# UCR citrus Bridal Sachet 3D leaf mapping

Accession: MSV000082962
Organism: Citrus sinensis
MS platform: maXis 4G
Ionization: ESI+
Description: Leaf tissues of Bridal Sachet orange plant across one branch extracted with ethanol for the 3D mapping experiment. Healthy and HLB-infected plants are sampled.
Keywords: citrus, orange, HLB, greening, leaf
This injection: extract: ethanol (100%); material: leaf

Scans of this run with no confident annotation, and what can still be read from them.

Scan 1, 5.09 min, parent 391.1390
abundant (> 20 %): [151.0738 [C9H11O2+] 253.0697 [C12H13O6+] 391.1372 [precursor]]
less abundant (5–20 %): [223.0261 238.0305 344.0872 345.0961 [C18H17O7+] 359.0879 360.0760 389.1147]
ID: Ion formula probably C20H23O8+. A better scan would help confirm this. Estimated probability 0.86.

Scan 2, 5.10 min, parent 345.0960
abundant (> 20 %): [345.0963 [precursor]]
less abundant (5–20 %): [301.0726 329.0612 [C17H13O7+] 330.0717]
low abundance (≤ 5 %): [236.1120 260.0683 284.0738 286.0460 303.0801 331.0661]
ID: Likely formula C18H16O7 ([M+H]+, ion C18H17O7+). Estimated probability 0.90.
Structure candidates for C18H16O7 [M+H]+, most likely first: Cirsilineol, COc1cc(-c2cc(=O)c3c(O)c(OC)c(OC)cc3o2)ccc1O, p=9%; COc1cc(-c2cc(=O)c3c(O)c(C)c(O)cc3o2)cc(OC)c1O, p=3%; not listed, p=88%

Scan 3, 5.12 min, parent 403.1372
abundant (> 20 %): [373.0891 [C19H17O8+] 403.1385 [precursor]]
less abundant (5–20 %): [327.0854 [C18H15O6+] 345.1000 370.1014 374.0994 387.1070 [C20H19O8+] 388.1184]
low abundance (≤ 5 %): [283.0963 [C17H15O4+] 369.0963 [C20H17O7+]]
ID: Likely formula C21H22O8 ([M+H]+, ion C21H23O8+). Estimated probability 0.84.
